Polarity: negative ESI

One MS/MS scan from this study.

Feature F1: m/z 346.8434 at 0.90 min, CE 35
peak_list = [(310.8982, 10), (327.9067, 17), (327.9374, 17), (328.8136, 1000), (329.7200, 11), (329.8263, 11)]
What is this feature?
Likely inorganic or metal-containing ion. (p = 0.65)
